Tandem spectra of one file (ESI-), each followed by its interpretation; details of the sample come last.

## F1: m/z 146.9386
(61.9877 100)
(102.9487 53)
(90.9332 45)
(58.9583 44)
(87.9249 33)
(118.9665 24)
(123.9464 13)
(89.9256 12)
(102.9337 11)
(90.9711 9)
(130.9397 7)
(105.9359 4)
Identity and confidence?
Likely inorganic or metal-containing ion. Estimated probability 0.80. The spectrum may be mixed. Observed at 11.5 min. Energy setting: 40.

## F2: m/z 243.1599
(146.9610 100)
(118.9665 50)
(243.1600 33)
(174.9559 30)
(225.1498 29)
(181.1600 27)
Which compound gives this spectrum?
[M-H]- of C13H24O4; probably Brassylic acid, O=C(O)CCCCCCCCCCCC(=O)O or a near isomer. Much of the strong signal is not assigned to this ion. The spectrum may be mixed. Observed at 11.5 min. Energy setting: 40.

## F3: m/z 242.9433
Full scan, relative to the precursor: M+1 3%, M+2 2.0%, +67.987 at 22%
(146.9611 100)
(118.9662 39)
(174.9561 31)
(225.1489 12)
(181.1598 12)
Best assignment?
Likely inorganic or metal-containing ion. This scan alone may not settle the call. Estimated probability 0.78. Observed at 11.5 min. Energy setting: 40.

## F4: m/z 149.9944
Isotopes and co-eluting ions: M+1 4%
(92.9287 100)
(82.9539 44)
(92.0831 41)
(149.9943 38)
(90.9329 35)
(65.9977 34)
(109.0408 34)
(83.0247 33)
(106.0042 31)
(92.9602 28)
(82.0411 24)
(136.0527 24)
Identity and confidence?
Likely inorganic or metal-containing ion. This scan alone may not settle the call. Estimated probability 0.78. Observed at 11.5 min. Energy setting: 40.

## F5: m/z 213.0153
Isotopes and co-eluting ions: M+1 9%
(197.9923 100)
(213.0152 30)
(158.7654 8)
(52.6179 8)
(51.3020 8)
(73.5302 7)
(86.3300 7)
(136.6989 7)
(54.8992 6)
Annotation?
Likely formula C7H6N2O6 ([M-H]-, ion C7H5N2O6-). This scan alone may not settle the call. Estimated probability 0.84. Observed at 11.5 min. Energy setting: 40.
Chance of each structure for C7H6N2O6 [M-H]-: 6% COc1cc([N+](=O)[O-])c(O)cc1[N+](=O)[O-] (in silico) | 5% 2-Methoxy-4,6-dinitrophenol, COc1cc([N+](=O)[O-])cc([N+](=O)[O-])c1O | 3% 3,5-dinitroguaiacol, COc1c(O)cc([N+](=O)[O-])cc1[N+](=O)[O-] | 86% other

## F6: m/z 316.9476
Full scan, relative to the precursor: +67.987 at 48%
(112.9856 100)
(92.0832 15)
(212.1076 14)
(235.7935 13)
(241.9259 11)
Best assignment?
Likely inorganic or metal-containing ion. Estimated probability 0.65. Observed at 11.6 min. Energy setting: 40.

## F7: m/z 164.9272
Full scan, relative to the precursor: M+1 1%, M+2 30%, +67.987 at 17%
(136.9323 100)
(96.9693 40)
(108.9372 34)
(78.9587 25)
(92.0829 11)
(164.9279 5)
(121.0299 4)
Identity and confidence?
Likely inorganic or metal-containing ion. Estimated probability 0.80. Observed at 11.6 min. Energy setting: 40.

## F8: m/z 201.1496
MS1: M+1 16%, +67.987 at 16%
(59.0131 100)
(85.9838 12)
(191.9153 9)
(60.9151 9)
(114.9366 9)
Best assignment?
Likely formula C11H22O3 ([M-H]-, ion C11H21O3-). This scan alone may not settle the call. Estimated probability 0.81. Observed at 11.6 min. Energy setting: 40.
Peak assignments: 59.0131: C2H3O2-

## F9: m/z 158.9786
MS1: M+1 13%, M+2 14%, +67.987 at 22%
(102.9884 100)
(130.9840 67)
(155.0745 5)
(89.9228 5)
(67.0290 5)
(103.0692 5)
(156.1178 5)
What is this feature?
Probably not a sample metabolite as such: magnesium adduct ion, MgC3H3O6-. This scan alone may not settle the call. Estimated probability 0.84. Observed at 11.6 min. Energy setting: 40.

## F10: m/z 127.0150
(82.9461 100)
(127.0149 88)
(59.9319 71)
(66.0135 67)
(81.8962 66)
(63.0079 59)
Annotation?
Ion formula probably C4H3N2O3-. The spectrum may be mixed. Observed at 11.6 min. Energy setting: 40.

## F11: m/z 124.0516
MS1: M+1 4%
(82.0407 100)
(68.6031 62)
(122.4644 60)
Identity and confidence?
Ion formula probably C5H6N3O-. This scan alone may not settle the call. Observed at 11.6 min. Energy setting: 40.

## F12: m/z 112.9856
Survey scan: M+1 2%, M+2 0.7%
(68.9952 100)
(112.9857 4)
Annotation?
[M-H]- of C2HF3O2, probably Trifluoroacetic acid, O=C(O)C(F)(F)F. Estimated probability 0.81. Observed at 11.6 min. Energy setting: 40.
Chance of each structure for C2HF3O2 [M-H]-: 81% Trifluoroacetic acid, O=C(O)C(F)(F)F | 19% other
Peak assignments: 68.9952: CF3- loss of CO2 | 112.9857: precursor

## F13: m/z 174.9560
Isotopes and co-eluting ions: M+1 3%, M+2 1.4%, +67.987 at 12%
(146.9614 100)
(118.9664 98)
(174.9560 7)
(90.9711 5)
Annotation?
Probably not a sample metabolite as such: calcium adduct ion, CaC3H3O6-. Estimated probability 0.89. Observed at 11.6 min. Energy setting: 40.

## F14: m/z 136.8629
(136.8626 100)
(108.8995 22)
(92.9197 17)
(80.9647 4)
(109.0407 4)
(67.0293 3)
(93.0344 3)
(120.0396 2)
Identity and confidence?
Likely inorganic or metal-containing ion. Estimated probability 0.80. Observed at 11.6 min. Energy setting: 40.

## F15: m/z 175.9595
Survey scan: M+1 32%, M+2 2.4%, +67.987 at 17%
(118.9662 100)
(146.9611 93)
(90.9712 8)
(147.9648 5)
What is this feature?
Likely inorganic or metal-containing ion. Estimated probability 0.80. Observed at 11.6 min. Energy setting: 40.

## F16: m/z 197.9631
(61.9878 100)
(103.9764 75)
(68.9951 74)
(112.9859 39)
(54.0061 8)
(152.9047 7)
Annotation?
Probably not a sample metabolite as such: salt cluster ion, C2NO5F3Na-. Estimated probability 0.97. Observed at 11.6 min. Energy setting: 40.

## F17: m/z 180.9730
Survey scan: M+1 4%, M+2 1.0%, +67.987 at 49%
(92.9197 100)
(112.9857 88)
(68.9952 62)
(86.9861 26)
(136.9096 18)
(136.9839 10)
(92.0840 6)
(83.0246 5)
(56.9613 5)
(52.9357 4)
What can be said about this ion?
Composition C3HF3NaO4-; not identified further. This ion alone may not settle the call. Estimated probability 0.93. Observed at 11.7 min. Energy setting: 40.
Peak assignments: 68.9952: CF3- | 86.9861: CHFNaO2- loss of C2F2O2 | 112.9857: C2F3O2- loss of CHNaO2 | 136.9839: C2HF3NaO2- loss of CO2

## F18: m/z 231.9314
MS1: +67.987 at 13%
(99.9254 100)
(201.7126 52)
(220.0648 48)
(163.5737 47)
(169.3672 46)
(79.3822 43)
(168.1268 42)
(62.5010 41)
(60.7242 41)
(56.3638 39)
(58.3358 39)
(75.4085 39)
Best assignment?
Likely inorganic or metal-containing ion. This scan alone may not settle the call. Estimated probability 0.78. Observed at 11.7 min. Energy setting: 40.

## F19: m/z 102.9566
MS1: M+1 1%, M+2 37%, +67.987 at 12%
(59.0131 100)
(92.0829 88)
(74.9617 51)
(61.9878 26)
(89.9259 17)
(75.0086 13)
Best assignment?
Mass differences fit CO to 74.9617. Formula: undetermined. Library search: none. Observed at 11.7 min. Energy setting: 40.

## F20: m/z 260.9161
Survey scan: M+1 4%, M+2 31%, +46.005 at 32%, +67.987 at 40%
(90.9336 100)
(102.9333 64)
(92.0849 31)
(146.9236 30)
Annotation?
Likely inorganic or metal-containing ion. Estimated probability 0.80. Observed at 11.7 min. Energy setting: 40.

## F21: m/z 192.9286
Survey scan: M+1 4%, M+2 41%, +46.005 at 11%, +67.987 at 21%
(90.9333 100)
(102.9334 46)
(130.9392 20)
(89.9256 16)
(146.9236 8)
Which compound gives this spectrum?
Likely inorganic or metal-containing ion. Estimated probability 0.80. Observed at 11.7 min. Energy setting: 40.

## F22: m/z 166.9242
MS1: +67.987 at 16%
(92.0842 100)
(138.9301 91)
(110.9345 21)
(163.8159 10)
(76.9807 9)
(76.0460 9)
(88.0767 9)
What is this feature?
Mass differences fit CO to 138.9301. Formula: undetermined. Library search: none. Observed at 11.7 min. Energy setting: 40.

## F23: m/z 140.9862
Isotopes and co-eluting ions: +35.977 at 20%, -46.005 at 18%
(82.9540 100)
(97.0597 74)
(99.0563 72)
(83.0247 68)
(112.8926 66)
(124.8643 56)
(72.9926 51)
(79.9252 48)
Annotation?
Likely inorganic or metal-containing ion. This scan alone may not settle the call. Estimated probability 0.78. Observed at 11.7 min. Energy setting: 40.

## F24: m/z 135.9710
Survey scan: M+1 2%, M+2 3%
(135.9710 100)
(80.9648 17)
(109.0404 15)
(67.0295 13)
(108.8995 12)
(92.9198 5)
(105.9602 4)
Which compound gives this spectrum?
Likely formula C2H3NO4S ([M-H]-, ion C2H2NO4S-). Observed at 11.7 min. Energy setting: 40.

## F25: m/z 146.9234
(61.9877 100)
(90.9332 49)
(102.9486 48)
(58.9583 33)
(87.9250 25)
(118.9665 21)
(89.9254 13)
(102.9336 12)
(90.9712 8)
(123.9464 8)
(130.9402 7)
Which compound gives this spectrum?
Likely inorganic or metal-containing ion. Estimated probability 0.80. The spectrum may be mixed. Observed at 11.7 min. Energy setting: 40.

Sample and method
Species: Canis lupus familiaris
Instrument: Thermo Q Exactive Orbitrap
Preparation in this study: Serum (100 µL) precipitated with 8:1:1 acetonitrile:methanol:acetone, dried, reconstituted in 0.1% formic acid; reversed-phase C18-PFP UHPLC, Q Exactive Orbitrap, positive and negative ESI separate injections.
Material: serum
Run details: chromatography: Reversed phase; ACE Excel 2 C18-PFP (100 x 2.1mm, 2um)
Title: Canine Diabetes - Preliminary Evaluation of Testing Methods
